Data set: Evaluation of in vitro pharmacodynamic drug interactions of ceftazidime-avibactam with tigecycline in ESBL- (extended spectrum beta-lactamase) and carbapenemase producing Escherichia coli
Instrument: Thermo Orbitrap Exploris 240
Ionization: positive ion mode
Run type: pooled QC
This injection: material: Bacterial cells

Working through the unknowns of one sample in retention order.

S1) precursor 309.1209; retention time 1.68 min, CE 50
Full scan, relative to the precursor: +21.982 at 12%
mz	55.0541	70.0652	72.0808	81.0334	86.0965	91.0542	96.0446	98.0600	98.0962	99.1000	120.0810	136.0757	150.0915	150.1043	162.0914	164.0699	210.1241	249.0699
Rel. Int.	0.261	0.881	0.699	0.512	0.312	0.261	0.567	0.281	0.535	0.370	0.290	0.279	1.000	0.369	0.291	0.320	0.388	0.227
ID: C13H22KN2O4+; most likely C13H22N2O4 as [M+K]+. No structure assigned. Class: Carboxylic acids and derivatives. Another ion of the same compound would help confirm this.
Peaks: 55.0541 C4H7+; 70.0652 C4H8N+; 72.0808 C4H10N+; 81.0334 C5H5O+; 86.0965 C5H12N+; 91.0542 C7H7+; 96.0446 C5H6NO+; 98.0600 C5H8NO+; 98.0962 C6H12N+; 120.0810 C8H10N+; 136.0757 C8H10NO+; 150.0915 C9H12NO+; 150.1043 C10H14O+•; 162.0914 C10H12NO+; 164.0699 C9H10NO2+; 210.1241 C12H18O3+•

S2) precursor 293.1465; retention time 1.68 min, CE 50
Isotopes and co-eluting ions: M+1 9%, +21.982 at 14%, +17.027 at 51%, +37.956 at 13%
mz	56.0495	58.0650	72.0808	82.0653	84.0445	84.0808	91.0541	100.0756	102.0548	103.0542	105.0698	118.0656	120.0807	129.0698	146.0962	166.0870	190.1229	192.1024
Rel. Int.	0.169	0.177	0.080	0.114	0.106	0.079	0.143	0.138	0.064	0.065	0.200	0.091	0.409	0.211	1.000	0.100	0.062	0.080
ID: C13H22N2NaO4+; most likely C13H22N2O4 as [M+Na]+. No structure assigned. Class: Carboxylic acids and derivatives. Another ion of the same compound would help confirm this.
Peaks: 56.0495 C3H6N+; 58.0650 C3H8N+; 72.0808 C4H10N+; 82.0653 C5H8N+; 84.0445 C4H6NO+; 84.0808 C5H10N+; 91.0541 C7H7+; 100.0756 C5H10NO+; 102.0548 C4H8NO2+; 103.0542 C8H7+; 105.0698 C8H9+; 118.0656 C8H8N+; 120.0807 C8H10N+; 129.0698 C10H9+; 146.0962 C10H12N+; 166.0870 C9H12NO2+; 190.1229 C12H16NO+; 192.1024 C11H14NO2+

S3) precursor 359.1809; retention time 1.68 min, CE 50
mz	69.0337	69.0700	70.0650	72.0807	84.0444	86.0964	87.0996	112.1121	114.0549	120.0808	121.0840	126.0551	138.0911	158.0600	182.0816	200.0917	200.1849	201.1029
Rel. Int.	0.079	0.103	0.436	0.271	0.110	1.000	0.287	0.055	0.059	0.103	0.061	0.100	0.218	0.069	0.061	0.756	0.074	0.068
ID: C16H27N2O7+; most likely C16H26N2O7 as [M+H]+. No structure assigned. Class: Carboxylic acids and derivatives. The spectrum may be mixed.
Peaks: 69.0337 C4H5O+; 69.0700 C5H9+; 70.0650 C4H8N+; 72.0807 C4H10N+; 84.0444 C4H6NO+; 86.0964 C5H12N+; 112.1121 C7H14N+; 114.0549 C5H8NO2+; 120.0808 C8H10N+; 126.0551 C6H8NO2+; 138.0911 C8H12NO+; 158.0600 C10H8NO+; 182.0816 C9H12NO3+; 200.0917 C9H14NO4+
